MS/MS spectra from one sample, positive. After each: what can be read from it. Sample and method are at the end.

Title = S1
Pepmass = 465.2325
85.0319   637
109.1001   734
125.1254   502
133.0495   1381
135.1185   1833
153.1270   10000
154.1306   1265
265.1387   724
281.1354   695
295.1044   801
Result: Likely formula C21H36O11 ([M+H]+, ion C21H37O11+). (p = 0.82). tR 2.4 min.
Fragment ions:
m/z 153.1270 C10H17O+
m/z 133.0495 C5H9O4+
m/z 109.1001 C8H13+

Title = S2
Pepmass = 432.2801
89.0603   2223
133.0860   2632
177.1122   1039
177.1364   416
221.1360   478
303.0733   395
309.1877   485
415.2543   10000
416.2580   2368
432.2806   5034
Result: Likely Nonaethylene glycol, OCCOCCOCCOCCOCCOCCOCCOCCOCCO (C18H38O10, [M+NH4]+). Class: Organooxygen compounds. (p = 0.83). tR 2.4 min.
Fragment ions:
m/z 432.2806 C18H42NO10+ (precursor)
m/z 415.2543 C18H39O10+ loss of NH3
m/z 177.1122 C8H17O4+ from *CCOCCOCCOCCO
m/z 133.0860 C6H13O3+ from *CCOCCOCCO
m/z 89.0603 C4H9O2+ from *CCOCCO
Candidates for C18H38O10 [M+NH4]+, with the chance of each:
Nonaethylene glycol, OCCOCCOCCOCCOCCOCCOCCOCCOCCO (0.83)
none of these (0.17)

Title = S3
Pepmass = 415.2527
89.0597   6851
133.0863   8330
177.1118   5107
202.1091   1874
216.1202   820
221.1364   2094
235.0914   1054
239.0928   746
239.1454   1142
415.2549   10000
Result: Likely Nonaethylene glycol, OCCOCCOCCOCCOCCOCCOCCOCCOCCO (C18H38O10, [M+H]+). A better scan would help confirm this. (p = 0.77). tR 2.4 min.
Fragment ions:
m/z 415.2549 C18H39O10+ (precursor)
m/z 177.1118 C8H17O4+ from *CCOCCOCCOCCO
m/z 133.0863 C6H13O3+ from *CCOCCOCCO
m/z 89.0597 C4H9O2+ from *CCOCCO
Candidates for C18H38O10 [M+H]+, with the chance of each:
Nonaethylene glycol, OCCOCCOCCOCCOCCOCCOCCOCCOCCO (0.77)
OCCOCCOCCOCC(COCCO)COCCOCCOCCO (0.03)
none of these (0.20)

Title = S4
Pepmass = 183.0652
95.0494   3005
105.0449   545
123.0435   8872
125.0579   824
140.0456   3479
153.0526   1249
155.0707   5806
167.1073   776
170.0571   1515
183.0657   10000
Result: Likely formula C9H10O4 ([M+H]+, ion C9H11O4+). A better scan would help confirm this. (p = 0.92). tR 2.4 min.
Fragment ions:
m/z 183.0657 C9H11O4+ (precursor)
m/z 170.0571 C8H10O4+•
m/z 155.0707 C8H11O3+ loss of CO
m/z 140.0456 C7H8O3+•
m/z 123.0435 C7H7O2+ loss of C2H4O2
m/z 95.0494 C6H7O+ loss of C3H4O3
Candidates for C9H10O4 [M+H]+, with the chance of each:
Syringaldehyde, COc1cc(C=O)cc(OC)c1O (0.26)
5-hydroxy-2,4-dimethoxybenzaldehyde, COc1cc(OC)c(C=O)cc1O (0.03)
4-hydroxy-2,5-dimethoxybenzaldehyde, COc1cc(C=O)c(OC)cc1O (0.03)
none of these (0.68)

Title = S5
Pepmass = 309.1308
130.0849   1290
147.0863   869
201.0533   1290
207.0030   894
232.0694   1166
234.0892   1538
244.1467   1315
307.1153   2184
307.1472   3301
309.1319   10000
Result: Best ion formula, uncertain: C14H22NaO6+. A better scan would help confirm this. tR 2.5 min.

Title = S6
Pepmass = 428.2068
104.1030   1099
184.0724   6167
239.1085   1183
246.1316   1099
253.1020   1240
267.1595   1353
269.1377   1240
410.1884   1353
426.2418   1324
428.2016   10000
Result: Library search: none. No confident formula. tR 2.5 min.

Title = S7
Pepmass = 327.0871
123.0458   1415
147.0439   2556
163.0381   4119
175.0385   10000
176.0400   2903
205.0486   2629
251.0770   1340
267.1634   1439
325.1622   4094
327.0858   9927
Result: Best ion formula, uncertain: C18H15O6+. (p = 0.82). tR 2.5 min.
Fragment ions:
m/z 327.0858 C18H15O6+ (precursor)
m/z 205.0486 C11H9O4+
m/z 175.0385 C10H7O3+
m/z 163.0381 C9H7O3+
m/z 147.0439 C9H7O2+

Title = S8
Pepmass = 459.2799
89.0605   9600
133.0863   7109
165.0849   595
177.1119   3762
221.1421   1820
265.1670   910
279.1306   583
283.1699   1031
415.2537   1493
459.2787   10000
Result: Likely decaethylene glycol, OCCOCCOCCOCCOCCOCCOCCOCCOCCOCCO (C20H42O11, [M+H]+). Class: Organooxygen compounds. (p = 0.82). tR 2.5 min.
Fragment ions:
m/z 459.2787 C20H43O11+ (precursor)
m/z 415.2537 C18H39O10+ loss of C2H4O
m/z 177.1119 C8H17O4+ from *CCOCCOCCOCCO
m/z 133.0863 C6H13O3+ from *CCOCCOCCO
m/z 89.0605 C4H9O2+ from *CCOCCO
Candidates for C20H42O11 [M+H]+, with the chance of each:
decaethylene glycol, OCCOCCOCCOCCOCCOCCOCCOCCOCCOCCO (0.82)
none of these (0.18)

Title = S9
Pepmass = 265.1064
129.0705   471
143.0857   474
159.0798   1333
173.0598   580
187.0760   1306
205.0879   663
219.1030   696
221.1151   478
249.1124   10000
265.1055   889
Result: Best ion formula, uncertain: C14H17O5+. A better scan would help confirm this. tR 2.6 min.

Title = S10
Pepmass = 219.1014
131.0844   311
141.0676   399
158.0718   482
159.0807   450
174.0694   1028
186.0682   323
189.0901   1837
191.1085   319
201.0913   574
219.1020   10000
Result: Likely formula C13H16O4 ([M+H-H2O]+, ion C13H15O3+). A better scan would help confirm this. (p = 0.87). tR 2.6 min.
Fragment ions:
m/z 219.1020 C13H15O3+ (precursor)
m/z 201.0913 C13H13O2+ loss of H2O
m/z 189.0901 C12H13O2+ loss of CH2O
m/z 159.0807 C11H11O+ loss of C2H4O2
m/z 158.0718 C11H10O+•
m/z 131.0844 C10H11+ loss of C3H4O3
Candidates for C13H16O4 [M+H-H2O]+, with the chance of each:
COc1cc(C2OCC3COCC32)ccc1O (0.22)
COc1cc(C23COCC2COC3)ccc1O (0.06)
CC(=O)c1ccc2c(c1)C(O)C(C(C)(C)O)O2 (0.06)
none of these (0.66)

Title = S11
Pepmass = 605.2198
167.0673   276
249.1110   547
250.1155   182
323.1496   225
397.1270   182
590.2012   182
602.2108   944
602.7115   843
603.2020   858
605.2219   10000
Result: Best ion formula, uncertain: C28H38NaO13+. tR 2.6 min.

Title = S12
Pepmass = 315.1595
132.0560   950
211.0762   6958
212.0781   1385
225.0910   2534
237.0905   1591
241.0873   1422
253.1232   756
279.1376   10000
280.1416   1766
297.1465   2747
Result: Best ion formula, uncertain: C19H23O4+. A better scan would help confirm this. tR 2.6 min.

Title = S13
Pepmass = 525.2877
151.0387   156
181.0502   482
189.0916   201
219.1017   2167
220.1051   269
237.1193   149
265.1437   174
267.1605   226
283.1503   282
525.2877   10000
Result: Likely undecaethylene glycol, OCCOCCOCCOCCOCCOCCOCCOCCOCCOCCOCCO (C22H46O12, [M+Na]+). This ion alone may not settle the call. (p = 0.80). tR 2.6 min.
Fragment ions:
m/z 525.2877 C22H46NaO12+ (precursor)
m/z 265.1437 C15H21O4+
m/z 219.1017 C13H15O3+
m/z 189.0916 C12H13O2+
m/z 181.0502 C9H9O4+
m/z 151.0387 C8H7O3+

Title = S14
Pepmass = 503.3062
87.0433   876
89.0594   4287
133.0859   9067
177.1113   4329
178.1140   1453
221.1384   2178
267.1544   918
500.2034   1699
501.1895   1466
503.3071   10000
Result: Likely undecaethylene glycol, OCCOCCOCCOCCOCCOCCOCCOCCOCCOCCOCCO (C22H46O12, [M+H]+). Class: Organooxygen compounds. (p = 0.83). tR 2.6 min.
Fragment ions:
m/z 503.3071 C22H47O12+ (precursor)
m/z 221.1384 C10H21O5+ from *CCOCCOCCOCCOCCO
m/z 177.1113 C8H17O4+ from *CCOCCOCCOCCO
m/z 133.0859 C6H13O3+ from *CCOCCOCCO
m/z 89.0594 C4H9O2+ from *CCOCCO
m/z 87.0433 C4H7O2+
Candidates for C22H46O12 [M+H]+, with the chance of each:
undecaethylene glycol, OCCOCCOCCOCCOCCOCCOCCOCCOCCOCCOCCO (0.83)
none of these (0.17)

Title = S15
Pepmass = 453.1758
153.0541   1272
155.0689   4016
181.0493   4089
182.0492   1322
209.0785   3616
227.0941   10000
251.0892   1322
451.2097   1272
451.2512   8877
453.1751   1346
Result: Best ion formula, uncertain: C22H29O10+. A better scan would help confirm this. Much of the strong signal is not assigned to this ion. tR 2.6 min.

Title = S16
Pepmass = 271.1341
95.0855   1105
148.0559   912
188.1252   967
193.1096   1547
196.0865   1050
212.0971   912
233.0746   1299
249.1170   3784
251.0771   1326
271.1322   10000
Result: Best ion formula, uncertain: C17H19O3+. A better scan would help confirm this. tR 2.6 min.

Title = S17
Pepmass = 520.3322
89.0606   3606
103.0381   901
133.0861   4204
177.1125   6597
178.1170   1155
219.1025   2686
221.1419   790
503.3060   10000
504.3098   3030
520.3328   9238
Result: Likely undecaethylene glycol, OCCOCCOCCOCCOCCOCCOCCOCCOCCOCCOCCO (C22H46O12, [M+NH4]+). A better scan would help confirm this. (p = 0.85). tR 2.6 min.
Fragment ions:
m/z 520.3328 C22H50NO12+ (precursor)
m/z 503.3060 C22H47O12+ loss of NH3
m/z 177.1125 C8H17O4+ from *CCOCCOCCOCCO
m/z 133.0861 C6H13O3+ from *CCOCCOCCO
m/z 103.0381 C4H7O3+
Candidates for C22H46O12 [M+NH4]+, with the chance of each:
undecaethylene glycol, OCCOCCOCCOCCOCCOCCOCCOCCOCCOCCOCCO (0.85)
none of these (0.15)

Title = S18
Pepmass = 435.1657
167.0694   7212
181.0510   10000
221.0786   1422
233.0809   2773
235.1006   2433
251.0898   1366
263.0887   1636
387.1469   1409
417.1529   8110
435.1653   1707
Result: Likely formula C22H26O9 ([M+H]+, ion C22H27O9+). Class: Furanoid lignans. A better scan would help confirm this. (p = 0.85). tR 2.7 min.
Fragment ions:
m/z 435.1653 C22H27O9+ (precursor)
m/z 417.1529 C22H25O8+ loss of H2O
m/z 251.0898 C13H15O5+
m/z 233.0809 C13H13O4+
m/z 167.0694 C9H11O3+
Candidates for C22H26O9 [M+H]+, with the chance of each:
Ciwujiatone, COc1cc(C(=O)C2COC(c3cc(OC)c(O)c(OC)c3)C2CO)cc(OC)c1O (0.36)
none of these (0.64)

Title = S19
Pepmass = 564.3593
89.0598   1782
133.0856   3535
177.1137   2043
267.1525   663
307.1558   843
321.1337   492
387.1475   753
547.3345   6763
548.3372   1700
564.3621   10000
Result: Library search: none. No confident formula. Small ions: 133.0856 C6H13O3+, 89.0598 C4H9O2+. tR 2.7 min.

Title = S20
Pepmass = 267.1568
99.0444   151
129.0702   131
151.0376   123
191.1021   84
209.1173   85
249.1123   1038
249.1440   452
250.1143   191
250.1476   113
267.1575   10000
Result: Best ion formula, uncertain: C13H24NaO4+. A better scan would help confirm this. tR 2.7 min.

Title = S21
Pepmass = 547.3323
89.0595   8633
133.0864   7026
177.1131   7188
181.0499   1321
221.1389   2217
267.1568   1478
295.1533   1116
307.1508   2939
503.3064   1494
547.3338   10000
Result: Tentatively dodecaethylene glycol, OCCOCCOCCOCCOCCOCCOCCOCCOCCOCCOCCOCCO (C24H50O13, [M+H]+). Class: Organooxygen compounds. (p = 0.64). tR 2.7 min.
Fragment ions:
m/z 547.3338 C24H51O13+ (precursor)
m/z 503.3064 C22H47O12+ loss of C2H4O
m/z 295.1533 C16H23O5+
m/z 221.1389 C10H21O5+
m/z 181.0499 C9H9O4+
m/z 133.0864 C6H13O3+
m/z 89.0595 C4H9O2+
Candidates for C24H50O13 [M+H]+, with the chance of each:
dodecaethylene glycol, OCCOCCOCCOCCOCCOCCOCCOCCOCCOCCOCCOCCO (0.64)
none of these (0.36)

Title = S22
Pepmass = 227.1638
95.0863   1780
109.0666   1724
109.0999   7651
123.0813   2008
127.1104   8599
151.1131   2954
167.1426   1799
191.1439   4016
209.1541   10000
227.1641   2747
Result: Ion formula C13H23O3+; adduct and structure open. A better scan would help confirm this. tR 2.7 min.

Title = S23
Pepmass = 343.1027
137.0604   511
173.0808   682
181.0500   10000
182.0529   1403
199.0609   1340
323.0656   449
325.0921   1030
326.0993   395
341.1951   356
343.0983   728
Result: Likely formula C15H18O9 ([M+H]+, ion C15H19O9+). A better scan would help confirm this. (p = 0.76). tR 2.8 min.
Fragment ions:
m/z 343.0983 C15H19O9+ (precursor)
m/z 325.0921 C15H17O8+ loss of H2O
m/z 181.0500 C9H9O4+
m/z 173.0808 C8H13O4+
m/z 137.0604 C8H9O2+

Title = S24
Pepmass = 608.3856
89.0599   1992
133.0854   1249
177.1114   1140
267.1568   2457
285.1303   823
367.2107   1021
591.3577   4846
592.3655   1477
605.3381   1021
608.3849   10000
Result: Ion formula C26H58NO14+; adduct and structure open. A better scan would help confirm this. tR 2.8 min.

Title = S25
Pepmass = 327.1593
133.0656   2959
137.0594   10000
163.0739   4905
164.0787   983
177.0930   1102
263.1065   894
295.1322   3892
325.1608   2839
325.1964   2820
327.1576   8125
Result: Ion formula C20H23O4+; adduct and structure open. A better scan would help confirm this. tR 2.8 min.

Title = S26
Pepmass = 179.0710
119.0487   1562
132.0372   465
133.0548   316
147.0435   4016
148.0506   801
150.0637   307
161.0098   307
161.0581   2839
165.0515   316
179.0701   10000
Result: Tentatively Coniferyl aldehyde, COc1cc(C=CC=O)ccc1O (C10H10O3, [M+H]+). A better scan would help confirm this. (p = 0.65). tR 2.8 min.
Fragment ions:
m/z 179.0701 C10H11O3+ (precursor)
m/z 148.0506 C9H8O2+•
m/z 147.0435 C9H7O2+ loss of CH4O
m/z 119.0487 C8H7O+ loss of C2H4O2
Candidates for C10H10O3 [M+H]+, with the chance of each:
Coniferyl aldehyde, COc1cc(C=CC=O)ccc1O (0.65)
3-(3-hydroxy-4-methoxyphenyl)prop-2-enal, COc1ccc(C=CC=O)cc1O (0.04)
none of these (0.31)

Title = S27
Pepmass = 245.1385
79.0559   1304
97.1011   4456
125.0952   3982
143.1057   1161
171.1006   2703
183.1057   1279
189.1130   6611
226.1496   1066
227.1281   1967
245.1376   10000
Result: Best ion formula, uncertain: C12H21O5+. tR 2.8 min.

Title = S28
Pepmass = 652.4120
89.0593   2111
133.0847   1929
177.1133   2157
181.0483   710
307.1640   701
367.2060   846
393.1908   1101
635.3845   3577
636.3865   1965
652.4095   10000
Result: Likely HO-PEG14-OH, OCCOCCOCCOCCOCCOCCOCCOCCOCCOCCOCCOCCOCCOCCO (C28H58O15, [M+NH4]+). Class: Organooxygen compounds. (p = 0.71). tR 2.9 min.
Fragment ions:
m/z 652.4095 C28H62NO15+ (precursor)
m/z 635.3845 C28H59O15+ loss of NH3
m/z 181.0483 C9H9O4+
m/z 133.0847 C6H13O3+ from *CCOCCOCCO
m/z 89.0593 C4H9O2+ from *CCOCCO
Candidates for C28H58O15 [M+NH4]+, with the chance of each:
HO-PEG14-OH, OCCOCCOCCOCCOCCOCCOCCOCCOCCOCCOCCOCCOCCOCCO (0.71)
none of these (0.29)

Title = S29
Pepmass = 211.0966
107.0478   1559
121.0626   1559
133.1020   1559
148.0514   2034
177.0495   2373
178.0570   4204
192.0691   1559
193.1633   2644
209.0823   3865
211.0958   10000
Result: Best ion formula, uncertain: C11H15O4+. A better scan would help confirm this. tR 2.9 min.

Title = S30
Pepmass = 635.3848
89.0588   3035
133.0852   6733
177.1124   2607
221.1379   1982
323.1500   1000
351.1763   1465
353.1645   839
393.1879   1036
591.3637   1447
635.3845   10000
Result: Likely HO-PEG14-OH, OCCOCCOCCOCCOCCOCCOCCOCCOCCOCCOCCOCCOCCOCCO (C28H58O15, [M+H]+). Class: Organooxygen compounds. (p = 0.83). tR 2.9 min.
Fragment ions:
m/z 635.3845 C28H59O15+ (precursor)
m/z 221.1379 C10H21O5+ from *CCOCCOCCOCCOCCO
m/z 177.1124 C8H17O4+ from *CCOCCOCCOCCO
m/z 133.0852 C6H13O3+ from *CCOCCOCCO
m/z 89.0588 C4H9O2+ from *CCOCCO
Candidates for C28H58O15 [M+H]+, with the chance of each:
HO-PEG14-OH, OCCOCCOCCOCCOCCOCCOCCOCCOCCOCCOCCOCCOCCOCCO (0.83)
none of these (0.17)

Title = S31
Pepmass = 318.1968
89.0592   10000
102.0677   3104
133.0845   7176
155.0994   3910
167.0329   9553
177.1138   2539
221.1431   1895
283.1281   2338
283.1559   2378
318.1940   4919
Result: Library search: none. No confident formula. Small ions: 89.0592 C4H9O2+. tR 2.9 min.

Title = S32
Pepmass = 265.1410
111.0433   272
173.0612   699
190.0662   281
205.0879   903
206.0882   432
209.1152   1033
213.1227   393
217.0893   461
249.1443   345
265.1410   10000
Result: Best ion formula, uncertain: C13H22NaO4+. A better scan would help confirm this. tR 2.9 min.

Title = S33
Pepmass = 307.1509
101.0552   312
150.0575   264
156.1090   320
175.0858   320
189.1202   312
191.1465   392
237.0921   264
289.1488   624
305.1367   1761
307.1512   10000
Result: Best ion formula, uncertain: C15H24NaO5+. A better scan would help confirm this. tR 2.9 min.

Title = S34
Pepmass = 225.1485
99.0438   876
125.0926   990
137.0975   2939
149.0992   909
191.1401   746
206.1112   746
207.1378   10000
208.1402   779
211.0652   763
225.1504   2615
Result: Likely formula C13H20O3 ([M+H]+, ion C13H21O3+). (p = 0.77). tR 2.9 min.
Fragment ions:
m/z 225.1504 C13H21O3+ (precursor)
m/z 207.1378 C13H19O2+ loss of H2O
m/z 99.0438 C5H7O2+
